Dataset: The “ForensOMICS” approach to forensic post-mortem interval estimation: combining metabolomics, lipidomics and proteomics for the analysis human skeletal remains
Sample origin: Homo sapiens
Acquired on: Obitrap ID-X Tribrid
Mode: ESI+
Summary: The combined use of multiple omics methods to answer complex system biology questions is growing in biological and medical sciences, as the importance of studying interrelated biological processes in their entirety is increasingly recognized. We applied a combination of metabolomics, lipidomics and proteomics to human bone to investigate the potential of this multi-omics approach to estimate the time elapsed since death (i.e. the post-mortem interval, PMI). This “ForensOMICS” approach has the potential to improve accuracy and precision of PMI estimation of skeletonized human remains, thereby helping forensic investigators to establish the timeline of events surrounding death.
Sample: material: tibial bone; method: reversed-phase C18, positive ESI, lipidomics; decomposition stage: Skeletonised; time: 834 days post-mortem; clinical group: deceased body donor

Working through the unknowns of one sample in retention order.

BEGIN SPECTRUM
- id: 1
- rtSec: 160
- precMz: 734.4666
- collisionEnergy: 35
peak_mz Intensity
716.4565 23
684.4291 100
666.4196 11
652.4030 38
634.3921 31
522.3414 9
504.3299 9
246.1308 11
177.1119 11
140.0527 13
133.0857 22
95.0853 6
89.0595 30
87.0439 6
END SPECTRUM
Small ions: 95.0853 C7H11+, 89.0595 C4H9O2+, 87.0439 C4H7O2+. No confident formula. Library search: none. The spectrum may be mixed.

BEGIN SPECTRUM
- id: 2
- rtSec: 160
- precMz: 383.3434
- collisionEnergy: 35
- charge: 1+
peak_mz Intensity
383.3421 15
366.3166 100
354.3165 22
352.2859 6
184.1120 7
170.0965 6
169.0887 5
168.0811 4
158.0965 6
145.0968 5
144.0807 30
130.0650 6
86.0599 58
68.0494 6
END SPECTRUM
Likely formula C26H42N2 ([M+H]+, ion C26H43N2+). Confidence 0.74.
Ranked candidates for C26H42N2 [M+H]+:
  1-pentadecyl-2,3,4,9-tetrahydro-1H-pyrido[3,4-b]indole, CCCCCCCCCCCCCCCC1NCCc2c1[nH]c1ccccc21 (50%)
  other (50%)
Peaks:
  68.0494 = C4H6N+
  130.0650 = C9H8N+
  144.0807 = C10H10N+
  158.0965 = C11H12N+
  168.0811 = C12H10N+
  170.0965 = C12H12N+
  184.1120 = C13H14N+
  354.3165 = C25H40N+ (loss of CH3N)
  366.3166 = C26H40N+ (loss of NH3)
  383.3421 = C26H43N2+ (precursor)

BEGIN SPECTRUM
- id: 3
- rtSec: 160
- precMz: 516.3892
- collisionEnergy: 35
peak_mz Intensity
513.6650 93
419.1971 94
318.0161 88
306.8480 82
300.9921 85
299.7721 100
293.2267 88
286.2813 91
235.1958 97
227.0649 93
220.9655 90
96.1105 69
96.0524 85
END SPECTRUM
Best ion formula, uncertain: C28H54NO7+. This scan alone may not settle the call.

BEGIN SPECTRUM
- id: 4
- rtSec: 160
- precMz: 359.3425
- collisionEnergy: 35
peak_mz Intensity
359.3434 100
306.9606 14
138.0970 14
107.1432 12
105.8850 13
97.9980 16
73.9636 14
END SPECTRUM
Best ion formula, uncertain: C24H43N2+. This scan alone may not settle the call.

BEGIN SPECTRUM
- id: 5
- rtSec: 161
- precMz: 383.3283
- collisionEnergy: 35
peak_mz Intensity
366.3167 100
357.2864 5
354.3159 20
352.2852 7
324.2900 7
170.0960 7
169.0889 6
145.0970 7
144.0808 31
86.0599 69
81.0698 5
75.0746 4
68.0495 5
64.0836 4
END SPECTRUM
Small ions: 170.0960 C12H12N+, 145.0970 C6H13N2O2+, 144.0808 C10H10N+, 86.0599 C4H8NO+. No confident formula. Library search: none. The spectrum may be mixed.

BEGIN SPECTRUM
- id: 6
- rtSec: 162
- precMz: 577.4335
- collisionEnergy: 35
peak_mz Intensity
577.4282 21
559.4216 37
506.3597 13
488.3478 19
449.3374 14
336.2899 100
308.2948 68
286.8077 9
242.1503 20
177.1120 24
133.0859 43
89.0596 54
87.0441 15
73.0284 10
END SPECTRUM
Neutral losses: H2O to 559.4216. Small ions: 89.0596 C4H9O2+, 87.0441 C4H7O2+, 73.0284 C3H5O2+. No confident formula. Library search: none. The spectrum may be mixed.

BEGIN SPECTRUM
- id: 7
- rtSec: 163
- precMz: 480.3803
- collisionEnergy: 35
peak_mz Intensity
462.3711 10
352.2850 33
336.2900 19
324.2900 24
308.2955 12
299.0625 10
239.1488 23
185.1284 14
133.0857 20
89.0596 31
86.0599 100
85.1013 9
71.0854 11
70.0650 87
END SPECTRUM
Best ion formula, uncertain: C27H50N3O4+. Confidence 0.74. The spectrum may be mixed.
Peaks:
  70.0650 = C4H8N+
  71.0854 = C5H11+
  85.1013 = C6H13+
  86.0599 = C4H8NO+
  185.1284 = C9H17N2O2+
  308.2955 = C20H38NO+
  324.2900 = C20H38NO2+
  336.2900 = C21H38NO2+
  352.2850 = C21H38NO3+

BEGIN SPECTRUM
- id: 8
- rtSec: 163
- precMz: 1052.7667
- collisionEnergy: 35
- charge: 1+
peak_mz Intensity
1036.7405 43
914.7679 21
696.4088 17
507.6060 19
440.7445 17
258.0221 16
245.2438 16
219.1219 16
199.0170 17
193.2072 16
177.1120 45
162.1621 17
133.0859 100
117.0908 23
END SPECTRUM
Small ions: 117.0908 C6H13O2+. No confident formula. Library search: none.

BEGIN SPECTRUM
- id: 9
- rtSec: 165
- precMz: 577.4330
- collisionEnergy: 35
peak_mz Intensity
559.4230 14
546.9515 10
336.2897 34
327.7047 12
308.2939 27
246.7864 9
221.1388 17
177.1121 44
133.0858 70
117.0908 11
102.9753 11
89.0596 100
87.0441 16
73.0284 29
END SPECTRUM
Small ions: 117.0908 C6H13O2+, 89.0596 C4H9O2+, 87.0441 C4H7O2+, 73.0284 C3H5O2+. No confident formula. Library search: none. The spectrum may be mixed.

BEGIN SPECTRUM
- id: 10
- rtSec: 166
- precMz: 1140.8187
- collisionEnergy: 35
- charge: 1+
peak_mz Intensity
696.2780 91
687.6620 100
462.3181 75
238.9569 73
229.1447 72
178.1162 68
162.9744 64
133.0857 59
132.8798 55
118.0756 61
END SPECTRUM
Best ion formula, uncertain: C56H118NO21+. This scan alone may not settle the call.

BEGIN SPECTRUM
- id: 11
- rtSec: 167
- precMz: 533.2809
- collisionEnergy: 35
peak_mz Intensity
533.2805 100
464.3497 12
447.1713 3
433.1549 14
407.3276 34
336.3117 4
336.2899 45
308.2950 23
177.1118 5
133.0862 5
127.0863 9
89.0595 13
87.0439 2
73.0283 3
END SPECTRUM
Best ion formula, uncertain: C35H37N2O3+. This scan alone may not settle the call. The spectrum may be mixed.

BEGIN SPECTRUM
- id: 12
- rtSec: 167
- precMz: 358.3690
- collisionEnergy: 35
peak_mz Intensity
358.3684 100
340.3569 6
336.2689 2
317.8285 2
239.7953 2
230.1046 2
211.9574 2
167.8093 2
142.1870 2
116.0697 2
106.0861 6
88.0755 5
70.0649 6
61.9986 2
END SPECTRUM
The ion is C22H48NO2+. This scan alone may not settle the call.

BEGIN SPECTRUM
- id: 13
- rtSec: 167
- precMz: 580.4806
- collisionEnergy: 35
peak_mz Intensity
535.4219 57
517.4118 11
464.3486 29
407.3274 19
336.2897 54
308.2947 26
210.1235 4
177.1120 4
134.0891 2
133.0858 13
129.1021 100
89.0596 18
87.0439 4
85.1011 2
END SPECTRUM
Neutral losses: C2H7N to 535.4219. Small ions: 129.1021 C6H13N2O+, 89.0596 C4H9O2+. No confident formula. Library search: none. The spectrum may be mixed.

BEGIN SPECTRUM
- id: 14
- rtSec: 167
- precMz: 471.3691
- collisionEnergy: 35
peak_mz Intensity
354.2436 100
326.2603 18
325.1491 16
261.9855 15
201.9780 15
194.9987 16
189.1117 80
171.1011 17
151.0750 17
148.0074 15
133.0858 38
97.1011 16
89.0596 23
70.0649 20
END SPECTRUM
Small ions: 97.1011 C7H13+, 89.0596 C4H9O2+, 70.0649 C4H8N+. No confident formula. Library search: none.

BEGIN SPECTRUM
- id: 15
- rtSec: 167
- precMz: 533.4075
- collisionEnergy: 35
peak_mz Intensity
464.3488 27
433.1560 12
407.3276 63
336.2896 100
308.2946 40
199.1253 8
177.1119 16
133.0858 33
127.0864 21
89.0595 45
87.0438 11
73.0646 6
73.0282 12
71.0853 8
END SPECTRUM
Small ions: 127.0864 C6H11N2O+, 89.0595 C4H9O2+, 87.0438 C4H7O2+, 73.0646 C4H9O+, 73.0282 C3H5O2+, 71.0853 C5H11+. No confident formula. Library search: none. The spectrum may be mixed.

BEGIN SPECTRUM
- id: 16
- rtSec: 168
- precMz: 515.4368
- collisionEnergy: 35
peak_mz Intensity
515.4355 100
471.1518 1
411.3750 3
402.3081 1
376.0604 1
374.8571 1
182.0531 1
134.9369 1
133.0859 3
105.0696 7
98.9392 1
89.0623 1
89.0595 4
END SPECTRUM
Small ions: 105.0696 C8H9+, 89.0595 C4H9O2+. No confident formula. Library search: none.

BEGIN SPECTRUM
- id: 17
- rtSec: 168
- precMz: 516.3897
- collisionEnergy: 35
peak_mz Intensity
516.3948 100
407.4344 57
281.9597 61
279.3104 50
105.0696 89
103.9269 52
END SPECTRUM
Best ion formula, uncertain: C28H54NO7+. This scan alone may not settle the call.

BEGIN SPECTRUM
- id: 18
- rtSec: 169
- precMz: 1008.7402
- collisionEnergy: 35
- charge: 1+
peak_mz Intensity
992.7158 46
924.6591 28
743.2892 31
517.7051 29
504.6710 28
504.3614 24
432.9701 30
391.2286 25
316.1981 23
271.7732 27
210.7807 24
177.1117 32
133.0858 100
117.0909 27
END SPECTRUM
Small ions: 117.0909 C6H13O2+. No confident formula. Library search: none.

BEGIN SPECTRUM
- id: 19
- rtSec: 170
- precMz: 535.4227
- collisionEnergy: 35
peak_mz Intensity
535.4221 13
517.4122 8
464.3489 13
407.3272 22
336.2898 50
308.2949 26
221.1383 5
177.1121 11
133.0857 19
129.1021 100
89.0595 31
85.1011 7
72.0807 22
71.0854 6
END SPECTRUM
Best ion formula, uncertain: C30H55N4O4+. Confidence 0.70.
Peaks:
  71.0854 = C5H11+
  72.0807 = C4H10N+
  85.1011 = C6H13+
  129.1021 = C6H13N2O+
  308.2949 = C20H38NO+
  336.2898 = C21H38NO2+
  407.3272 = C24H43N2O3+
  464.3489 = C26H46N3O4+ (loss of C4H9N)
  517.4122 = C30H53N4O3+ (loss of H2O)
  535.4221 = C30H55N4O4+ (precursor)

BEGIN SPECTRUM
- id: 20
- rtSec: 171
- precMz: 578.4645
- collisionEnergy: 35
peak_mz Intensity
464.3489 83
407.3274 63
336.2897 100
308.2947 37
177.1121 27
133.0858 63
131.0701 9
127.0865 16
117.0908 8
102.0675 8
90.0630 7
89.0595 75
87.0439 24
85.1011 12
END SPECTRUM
Small ions: 131.0701 C6H11O3+, 127.0865 C6H11N2O+, 117.0908 C6H13O2+, 89.0595 C4H9O2+, 87.0439 C4H7O2+, 85.1011 C6H13+. No confident formula. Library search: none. The spectrum may be mixed.

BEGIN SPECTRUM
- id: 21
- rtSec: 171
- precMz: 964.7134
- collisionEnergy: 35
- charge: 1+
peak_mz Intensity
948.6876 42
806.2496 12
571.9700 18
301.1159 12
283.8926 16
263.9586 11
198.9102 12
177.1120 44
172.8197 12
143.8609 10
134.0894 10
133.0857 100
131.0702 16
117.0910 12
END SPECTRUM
Likely formula C48H98O17 ([M+NH4]+, ion C48H102NO17+). This scan alone may not settle the call. Confidence 0.89.
Ranked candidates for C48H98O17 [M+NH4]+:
  CCCCCCCCCCCCCCCCOCCOCCOCCOCCOCCOCCOCCOCCOCCOCCOCCOCCOCCOCCOCCOCCO (39%)
  other (61%)
Peaks:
  117.0910 = C6H13O2+
  131.0702 = C6H11O3+
  177.1120 = C8H17O4+
  301.1159 = C13H19NO7+•

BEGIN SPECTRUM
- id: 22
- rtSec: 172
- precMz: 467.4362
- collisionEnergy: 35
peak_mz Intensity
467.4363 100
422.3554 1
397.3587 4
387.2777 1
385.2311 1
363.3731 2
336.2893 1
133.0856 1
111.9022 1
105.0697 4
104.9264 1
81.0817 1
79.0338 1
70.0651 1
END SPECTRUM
Best ion formula, uncertain: C32H55N2+. Confidence 0.65.
Ranked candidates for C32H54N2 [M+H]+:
  haliclonacyclamine F, C1=CCCCCCC2CN3CCC=CCCCCCCC4CC(CN(CCC=CC1)C4)C2CC3 (21%)
  haliclonacyclamine E, C1=CCCCCCCC2CN3CCC=CCCCCCCC4CC(CN(CCC=C1)C4)C2CC3 (13%)
  other (66%)
Peaks:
  70.0651 = C4H8N+
  105.0697 = C8H9+
  363.3731 = C24H47N2+
  397.3587 = C27H45N2+ (loss of C5H10)
  467.4363 = C32H55N2+ (precursor)

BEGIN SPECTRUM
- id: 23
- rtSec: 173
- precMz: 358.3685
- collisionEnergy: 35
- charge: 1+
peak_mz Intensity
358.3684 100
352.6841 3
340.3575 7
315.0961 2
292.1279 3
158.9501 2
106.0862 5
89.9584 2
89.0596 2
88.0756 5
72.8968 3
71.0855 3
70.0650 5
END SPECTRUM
Best ion formula, uncertain: C22H48NO2+. Confidence 0.84.
Peaks:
  70.0650 = C4H8N+
  71.0855 = C5H11+
  88.0756 = C4H10NO+
  106.0862 = C4H12NO2+
  340.3575 = C22H46NO+ (loss of H2O)
  358.3684 = C22H48NO2+ (precursor)

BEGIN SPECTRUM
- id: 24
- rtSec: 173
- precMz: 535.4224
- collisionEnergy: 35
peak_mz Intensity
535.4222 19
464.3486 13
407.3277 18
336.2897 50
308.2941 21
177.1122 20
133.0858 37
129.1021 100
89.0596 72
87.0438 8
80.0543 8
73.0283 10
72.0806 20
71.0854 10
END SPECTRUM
Best ion formula, uncertain: C30H55N4O4+. Confidence 0.70. The spectrum may be mixed.
Ranked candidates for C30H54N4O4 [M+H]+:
  CCCCCCCCCCCCCCCC(=O)N1CCCC1C(=O)NC(C)C(=O)NCC(=O)N1CCCC1 (in silico) (14%)
  other (86%)
Peaks:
  71.0854 = C5H11+
  72.0806 = C4H10N+
  73.0283 = C3H5O2+
  87.0438 = C4H7O2+
  129.1021 = C6H13N2O+
  308.2941 = C20H38NO+
  336.2897 = C21H38NO2+
  407.3277 = C24H43N2O3+
  464.3486 = C26H46N3O4+ (loss of C4H9N)
  535.4222 = C30H55N4O4+ (precursor)

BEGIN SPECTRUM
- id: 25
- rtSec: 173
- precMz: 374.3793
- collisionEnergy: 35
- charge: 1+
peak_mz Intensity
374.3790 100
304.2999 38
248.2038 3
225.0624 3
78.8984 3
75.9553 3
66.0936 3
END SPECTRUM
The ion is C26H48N+. This scan alone may not settle the call. Confidence 0.95.
Ranked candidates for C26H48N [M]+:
  3,5-dioctyl-1-pentylpyridin-1-ium, CCCCCCCCc1cc(CCCCCCCC)c[n+](CCCCC)c1 (20%)
  4-hexadecyl-1-pentylpyridin-1-ium, CCCCCCCCCCCCCCCCc1cc[n+](CCCCC)cc1 (3%)
  other (77%)
Peaks:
  304.2999 = C21H38N+ (loss of C5H10)
  374.3790 = C26H48N+ (precursor)

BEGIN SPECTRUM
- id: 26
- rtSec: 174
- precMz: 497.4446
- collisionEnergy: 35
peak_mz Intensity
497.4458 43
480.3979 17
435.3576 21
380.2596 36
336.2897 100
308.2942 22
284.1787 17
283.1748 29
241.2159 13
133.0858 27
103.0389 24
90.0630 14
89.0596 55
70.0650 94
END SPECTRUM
Small ions: 103.0389 C4H7O3+, 89.0596 C4H9O2+, 70.0650 C4H8N+. No confident formula. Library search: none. The spectrum may be mixed.

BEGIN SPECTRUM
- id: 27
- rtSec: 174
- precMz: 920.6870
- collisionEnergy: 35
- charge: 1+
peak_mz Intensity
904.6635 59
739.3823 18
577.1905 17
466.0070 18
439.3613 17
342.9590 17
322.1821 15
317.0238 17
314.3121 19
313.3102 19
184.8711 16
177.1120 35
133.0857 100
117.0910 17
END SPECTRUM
Best ion formula, uncertain: C46H98NO16+. This scan alone may not settle the call.

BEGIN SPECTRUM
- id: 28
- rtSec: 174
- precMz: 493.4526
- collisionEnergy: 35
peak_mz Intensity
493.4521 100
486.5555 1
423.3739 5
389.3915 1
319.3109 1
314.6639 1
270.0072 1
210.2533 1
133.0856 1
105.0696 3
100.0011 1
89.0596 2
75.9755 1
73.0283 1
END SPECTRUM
Small ions: 105.0696 C8H9+, 89.0596 C4H9O2+, 73.0283 C3H5O2+. No confident formula. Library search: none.

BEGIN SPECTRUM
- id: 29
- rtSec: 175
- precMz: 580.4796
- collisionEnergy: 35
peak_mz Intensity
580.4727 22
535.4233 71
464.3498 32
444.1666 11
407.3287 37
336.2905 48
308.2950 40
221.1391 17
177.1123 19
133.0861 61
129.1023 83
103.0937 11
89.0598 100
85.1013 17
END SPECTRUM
Best ion formula, uncertain: C32H62N5O4+. This ion alone may not settle the call. Confidence 0.89. The spectrum may be mixed.
Peaks:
  85.1013 = C6H13+
  129.1023 = C6H13N2O+
  308.2950 = C20H38NO+
  336.2905 = C21H38NO2+
  464.3498 = C26H46N3O4+
  535.4233 = C30H55N4O4+ (loss of C2H7N)
  580.4727 = C32H62N5O4+ (precursor)
